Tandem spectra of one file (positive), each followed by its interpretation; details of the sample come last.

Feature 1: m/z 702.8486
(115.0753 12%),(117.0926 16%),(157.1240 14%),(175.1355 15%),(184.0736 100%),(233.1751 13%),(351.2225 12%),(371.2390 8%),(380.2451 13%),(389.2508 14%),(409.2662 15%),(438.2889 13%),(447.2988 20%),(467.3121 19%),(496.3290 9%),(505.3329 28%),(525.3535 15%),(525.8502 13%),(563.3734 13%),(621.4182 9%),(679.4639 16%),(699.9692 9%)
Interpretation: No confident match or formula. Eluted at 9.7 min.

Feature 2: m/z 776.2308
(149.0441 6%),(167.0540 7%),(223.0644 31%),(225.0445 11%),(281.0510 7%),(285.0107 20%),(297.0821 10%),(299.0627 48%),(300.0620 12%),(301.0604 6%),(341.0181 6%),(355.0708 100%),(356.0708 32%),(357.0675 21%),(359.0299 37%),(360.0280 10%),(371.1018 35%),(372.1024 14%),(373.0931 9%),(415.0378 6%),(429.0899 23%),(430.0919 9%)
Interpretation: Reads as siloxane background ion. Eluted at 10.3 min.

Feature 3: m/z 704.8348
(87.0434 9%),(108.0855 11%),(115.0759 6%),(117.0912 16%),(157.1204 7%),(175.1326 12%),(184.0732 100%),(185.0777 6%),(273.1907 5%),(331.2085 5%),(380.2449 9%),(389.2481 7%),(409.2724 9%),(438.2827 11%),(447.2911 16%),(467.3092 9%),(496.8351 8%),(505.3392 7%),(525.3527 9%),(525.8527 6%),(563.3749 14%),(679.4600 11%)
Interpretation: Reads as siloxane background ion. A better scan would help confirm this. Eluted at 9.7 min.

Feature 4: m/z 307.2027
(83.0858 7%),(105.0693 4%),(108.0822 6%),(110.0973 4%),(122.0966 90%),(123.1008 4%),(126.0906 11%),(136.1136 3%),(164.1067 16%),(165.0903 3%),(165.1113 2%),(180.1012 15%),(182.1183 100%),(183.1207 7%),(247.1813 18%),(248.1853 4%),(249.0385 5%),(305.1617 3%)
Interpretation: Best ion formula, uncertain: C17H27N2O3+. Eluted at 5.1 min.
Fragment ions: 247.1813 = C15H23N2O+ (C2H4O2 lost); 182.1183 = C10H16NO2+; 180.1012 = C10H14NO2+; 164.1067 = C10H14NO+; 126.0906 = C7H12NO+; 122.0966 = C8H12N+; 105.0693 = C8H9+; 83.0858 = C6H11+

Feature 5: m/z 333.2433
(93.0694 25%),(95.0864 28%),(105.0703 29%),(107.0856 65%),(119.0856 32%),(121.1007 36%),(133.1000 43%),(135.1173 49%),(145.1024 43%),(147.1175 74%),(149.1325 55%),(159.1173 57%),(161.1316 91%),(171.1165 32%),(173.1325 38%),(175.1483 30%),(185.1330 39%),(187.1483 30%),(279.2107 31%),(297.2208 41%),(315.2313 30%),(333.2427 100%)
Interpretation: The ion is C21H33O3+. Likely class: Steroids and steroid derivatives. Eluted at 5.2 min.
Fragment ions: 333.2427 = C21H33O3+ precursor; 315.2313 = C21H31O2+ (H2O lost); 297.2208 = C21H29O+ (2 H2O lost); 279.2107 = C21H27+ (3 H2O lost); 187.1483 = C14H19+; 185.1330 = C14H17+; 175.1483 = C13H19+; 173.1325 = C13H17+; 171.1165 = C13H15+; 159.1173 = C12H15+; 149.1325 = C11H17+; 147.1175 = C11H15+; 145.1024 = C11H13+; 135.1173 = C10H15+; 121.1007 = C9H13+; 119.0856 = C9H11+; 107.0856 = C8H11+; 105.0703 = C8H9+; 95.0864 = C7H11+; 93.0694 = C7H9+

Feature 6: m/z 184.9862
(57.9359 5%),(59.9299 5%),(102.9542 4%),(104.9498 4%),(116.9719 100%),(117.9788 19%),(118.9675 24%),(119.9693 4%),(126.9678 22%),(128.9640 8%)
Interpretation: Reads as inorganic or metal-containing ion. Eluted at 10.4 min.

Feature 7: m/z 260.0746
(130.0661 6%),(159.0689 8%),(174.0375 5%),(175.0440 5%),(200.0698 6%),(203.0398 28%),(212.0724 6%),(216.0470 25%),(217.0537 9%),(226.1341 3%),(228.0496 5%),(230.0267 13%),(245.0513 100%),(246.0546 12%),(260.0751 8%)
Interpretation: Ion C14H14NO2S+, likely [M+H]+ of C14H13NO2S; structure open. Eluted at 6.6 min.
Fragment ions: 260.0751 = C14H14NO2S+ precursor; 245.0513 = C13H11NO2S+•; 230.0267 = C12H8NO2S+ (C2H6 lost); 228.0496 = C13H10NOS+ (CH4O lost); 216.0470 = C12H10NOS+ (C2H4O lost); 203.0398 = C11H9NOS+•; 200.0698 = C12H10NO2+ (C2H4S lost); 174.0375 = C10H8NS+ (C4H6O2 lost); 130.0661 = C9H8N+

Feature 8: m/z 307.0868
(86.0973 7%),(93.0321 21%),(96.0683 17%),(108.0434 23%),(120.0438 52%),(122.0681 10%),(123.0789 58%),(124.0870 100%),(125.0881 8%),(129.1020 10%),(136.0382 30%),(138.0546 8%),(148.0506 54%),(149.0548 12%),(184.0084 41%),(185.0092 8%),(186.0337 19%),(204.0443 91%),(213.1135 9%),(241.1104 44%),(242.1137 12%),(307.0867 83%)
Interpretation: [M+H]+ of C13H14N4O3S, probably Cc1cc(C)nc(NS(=O)(=O)c2ccc(NC=O)cc2)n1. Likely class: Benzene and substituted derivatives. Eluted at 3.8 min.
Fragment ions: 307.0867 = C13H15N4O3S+ precursor; 213.1135 = C12H13N4+ (CH2O3S lost); 204.0443 = C6H10N3O3S+; 186.0337 = C6H8N3O2S+; 148.0506 = C7H6N3O+; 138.0546 = C7H8NO2+; 136.0382 = C5H4N4O+•; 124.0870 = C6H10N3+; 123.0789 = C6H9N3+•; 120.0438 = C7H6NO+; 108.0434 = C4H4N4+•; 93.0321 = C4H3N3+•
Candidates for C13H14N4O3S [M+H]+, with the chance of each: 0.72 Cc1cc(C)nc(NS(=O)(=O)c2ccc(NC=O)cc2)n1; 0.28 not listed

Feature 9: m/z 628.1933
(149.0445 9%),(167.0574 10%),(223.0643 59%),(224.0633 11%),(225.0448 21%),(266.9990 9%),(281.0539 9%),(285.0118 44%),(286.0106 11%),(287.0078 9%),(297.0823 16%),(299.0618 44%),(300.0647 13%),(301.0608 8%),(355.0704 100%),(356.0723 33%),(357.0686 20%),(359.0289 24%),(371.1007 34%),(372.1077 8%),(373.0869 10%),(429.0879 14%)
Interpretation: Reads as siloxane background ion. Eluted at 9.4 min.

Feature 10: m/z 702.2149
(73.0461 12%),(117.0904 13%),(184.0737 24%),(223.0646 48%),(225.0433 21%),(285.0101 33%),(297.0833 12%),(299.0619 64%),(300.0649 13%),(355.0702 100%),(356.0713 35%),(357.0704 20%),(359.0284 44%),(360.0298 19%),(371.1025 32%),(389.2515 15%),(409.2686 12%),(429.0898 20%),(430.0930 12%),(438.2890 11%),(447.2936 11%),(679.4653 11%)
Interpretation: Reads as siloxane background ion. Eluted at 9.9 min.

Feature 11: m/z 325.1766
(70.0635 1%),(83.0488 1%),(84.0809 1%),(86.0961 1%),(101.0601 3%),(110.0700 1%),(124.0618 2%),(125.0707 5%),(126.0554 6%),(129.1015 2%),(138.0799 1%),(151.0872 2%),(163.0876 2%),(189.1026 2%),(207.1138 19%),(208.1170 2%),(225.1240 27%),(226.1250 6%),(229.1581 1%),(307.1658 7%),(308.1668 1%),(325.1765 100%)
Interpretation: Best ion formula, uncertain: C16H25N2O5+. A better scan would help confirm this. Eluted at 3.7 min.
Fragment ions: 325.1765 = C16H25N2O5+ precursor; 307.1658 = C16H23N2O4+ (H2O lost); 225.1240 = C11H17N2O3+; 207.1138 = C11H15N2O2+; 189.1026 = C11H13N2O+; 163.0876 = C9H11N2O+; 151.0872 = C8H11N2O+; 129.1015 = C6H13N2O+; 126.0554 = C6H8NO2+; 125.0707 = C6H9N2O+; 101.0601 = C5H9O2+

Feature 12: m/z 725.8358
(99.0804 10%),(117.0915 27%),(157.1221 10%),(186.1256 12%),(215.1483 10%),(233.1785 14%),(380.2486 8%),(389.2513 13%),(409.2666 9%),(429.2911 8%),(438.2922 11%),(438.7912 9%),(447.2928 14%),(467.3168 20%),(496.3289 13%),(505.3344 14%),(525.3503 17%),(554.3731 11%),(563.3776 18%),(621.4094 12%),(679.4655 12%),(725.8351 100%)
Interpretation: Low-mass fragments fit 117.0915 C6H13O2+. Eluted at 10.4 min.

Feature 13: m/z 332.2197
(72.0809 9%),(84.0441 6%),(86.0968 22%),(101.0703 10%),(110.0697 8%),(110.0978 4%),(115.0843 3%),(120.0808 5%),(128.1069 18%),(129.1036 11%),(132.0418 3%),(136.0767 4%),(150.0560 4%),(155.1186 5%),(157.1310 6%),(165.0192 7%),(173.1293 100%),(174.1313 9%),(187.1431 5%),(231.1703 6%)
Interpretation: Ion C15H30N3O5+, likely [M+H]+ of C15H29N3O5; structure open. Likely class: Carboxylic acids and derivatives. Eluted at 3.6 min.
Fragment ions: 231.1703 = C11H23N2O3+; 173.1293 = C8H17N2O2+; 165.0192 = C8H5O4+; 155.1186 = C8H15N2O+; 150.0560 = C8H8NO2+; 128.1069 = C7H14NO+; 120.0808 = C8H10N+; 101.0703 = C4H9N2O+; 86.0968 = C5H12N+; 84.0441 = C4H6NO+; 72.0809 = C4H10N+
Candidates for C15H29N3O5 [M+H]+, with the chance of each: 0.19 Thr-Val-Ile, CCC(C)C(NC(=O)C(NC(=O)C(N)C(C)O)C(C)C)C(=O)O; 0.17 Thr-Val-Leu, CC(C)CC(NC(=O)C(NC(=O)C(N)C(C)O)C(C)C)C(=O)O; 0.64 not listed

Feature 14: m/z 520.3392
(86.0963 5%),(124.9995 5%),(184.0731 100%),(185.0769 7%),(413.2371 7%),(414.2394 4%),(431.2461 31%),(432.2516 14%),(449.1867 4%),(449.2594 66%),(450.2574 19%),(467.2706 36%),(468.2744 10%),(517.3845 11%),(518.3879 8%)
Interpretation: Ion C26H51NO7P+, likely [M+H]+ of C26H50NO7P; structure open. Likely class: Glycerophospholipids. Eluted at 6.8 min.
Fragment ions: 431.2461 = C21H38NO6P+•; 184.0731 = C5H15NO4P+; 124.9995 = C2H6O4P+; 86.0963 = C5H12N+

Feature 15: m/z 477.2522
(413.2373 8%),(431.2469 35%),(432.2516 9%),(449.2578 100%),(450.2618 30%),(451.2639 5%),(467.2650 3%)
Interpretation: Candidate ion formulas, none certain: C25H38N2O5P+ 0.35. Losses from the precursor: CO to 449.2578, CH2O2 to 431.2469. Eluted at 6.0 min.

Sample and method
Sample origin: Rattus norvegicus
Acquired on: impact
Study design: Untargeted LC-MS/MS metabolomics of rat cecal contents arranged in a 96-deep-well plate, with blank wells interleaved between samples.
Method: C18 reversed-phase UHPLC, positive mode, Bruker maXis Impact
Material: cecal content
MassIVE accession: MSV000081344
